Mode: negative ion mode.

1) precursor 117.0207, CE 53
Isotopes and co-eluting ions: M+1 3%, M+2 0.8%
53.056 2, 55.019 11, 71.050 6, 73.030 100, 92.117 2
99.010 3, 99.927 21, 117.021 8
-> Unknown. Elutes at 3.4 min.

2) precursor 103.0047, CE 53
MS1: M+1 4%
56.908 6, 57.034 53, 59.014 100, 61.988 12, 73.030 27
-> Unknown. Elutes at 3.5 min.

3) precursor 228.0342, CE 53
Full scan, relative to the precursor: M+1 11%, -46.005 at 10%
60.925 6, 79.958 100, 80.966 28 HO3S-, 106.982 15, 110.876 6
226.230 7, 228.035 57 C9H10NO4S- (precursor)
-> Ion formula probably C9H10NO4S-. Confidence 0.77. Elutes at 3.2 min.

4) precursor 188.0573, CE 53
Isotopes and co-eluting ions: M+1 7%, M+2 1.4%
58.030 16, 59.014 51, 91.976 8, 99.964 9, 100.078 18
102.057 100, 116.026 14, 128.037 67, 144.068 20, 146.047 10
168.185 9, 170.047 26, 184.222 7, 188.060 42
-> Losses from the precursor: H2O to 170.047, CO2 to 144.068, C2H4O2 to 128.037, C3H2O3 to 102.057. Elutes at 3.7 min.

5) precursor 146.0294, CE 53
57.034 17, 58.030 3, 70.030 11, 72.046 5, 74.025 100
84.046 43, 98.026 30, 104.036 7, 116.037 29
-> Unknown. The spectrum may be mixed. Elutes at 3.8 min.

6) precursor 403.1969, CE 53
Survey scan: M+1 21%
74.021 26, 75.009 40 C2H3O3-, 85.030 34 C4H5O2-, 403.197 100 C19H31O9- (precursor)
-> Ion formula probably C19H31O9-. Confidence 0.81. Elutes at 3.3 min.

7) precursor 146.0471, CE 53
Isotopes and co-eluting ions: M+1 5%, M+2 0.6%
53.989 3, 57.034 43 C3H5O- (C2H3NO3 lost), 59.014 15 C2H3O2- (C3H5NO2 lost), 61.988 32, 74.025 6 C2H4NO2- (C3H4O2 lost)
75.028 5, 85.030 62 C4H5O2- (CH3NO2 lost), 87.009 100 C3H3O3- (C2H5NO lost), 99.029 6, 101.026 5
103.041 11 C4H7O3- (HNCO lost), 129.021 25
-> Ion formula probably C5H8NO4-. Confidence 0.80. Elutes at 3.8 min.

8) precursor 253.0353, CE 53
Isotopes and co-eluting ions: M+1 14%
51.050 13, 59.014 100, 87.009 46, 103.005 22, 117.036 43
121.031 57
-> Unknown. Elutes at 3.5 min.

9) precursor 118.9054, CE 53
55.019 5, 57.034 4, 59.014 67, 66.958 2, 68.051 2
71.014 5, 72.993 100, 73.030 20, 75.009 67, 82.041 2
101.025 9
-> Unknown. The spectrum may be mixed. Elutes at 3.1 min.

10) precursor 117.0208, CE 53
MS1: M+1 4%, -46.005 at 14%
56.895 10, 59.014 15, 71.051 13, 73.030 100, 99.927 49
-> Unassigned. Elutes at 3.8 min.

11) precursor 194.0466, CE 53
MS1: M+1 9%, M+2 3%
74.025 12 C2H4NO2-, 79.958 100, 80.966 10 HO3S-, 86.062 2, 93.035 24 C6H5O-
100.005 14 C3H2NO3- (C3H10OS lost), 106.982 9 C2H3O3S- (C4H9NO lost), 124.009 4, 150.058 3, 194.050 45 C6H12NO4S- (precursor)
-> Tentatively MES, O=S(=O)(O)CCN1CCOCC1 or a related isomer (C6H13NO4S, [M-H]-). Confidence 0.52. Elutes at 3.7 min.
Ranked candidates for C6H13NO4S [M-H]-: MES, O=S(=O)(O)CCN1CCOCC1 32%; none of these 68%

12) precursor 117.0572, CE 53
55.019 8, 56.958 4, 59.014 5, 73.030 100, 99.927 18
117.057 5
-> Not annotated. The spectrum may be mixed. Elutes at 3.2 min.

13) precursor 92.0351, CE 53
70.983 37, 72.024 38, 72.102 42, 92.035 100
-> Ion formula probably C2H6NO3-. Elutes at 3.1 min.

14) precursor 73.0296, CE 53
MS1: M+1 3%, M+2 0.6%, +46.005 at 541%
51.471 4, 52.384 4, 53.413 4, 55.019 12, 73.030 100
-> Ion formula probably C3H5O2-. Possibly formed in the source. Elutes at 3.1 min.

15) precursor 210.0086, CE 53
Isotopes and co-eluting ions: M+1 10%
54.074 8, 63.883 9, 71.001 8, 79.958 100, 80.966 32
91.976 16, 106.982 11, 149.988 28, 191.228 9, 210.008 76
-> Reads as inorganic or metal-containing ion. Confidence 0.80. Elutes at 3.6 min.

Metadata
Species: Rattus norvegicus
MS platform: Thermo Q Exactive Orbitrap
Material: serum
Treatment: fluoxetine
Health: control (group housed)
Dose: 15 mg/kg/day
Time: 3 weeks treatment
This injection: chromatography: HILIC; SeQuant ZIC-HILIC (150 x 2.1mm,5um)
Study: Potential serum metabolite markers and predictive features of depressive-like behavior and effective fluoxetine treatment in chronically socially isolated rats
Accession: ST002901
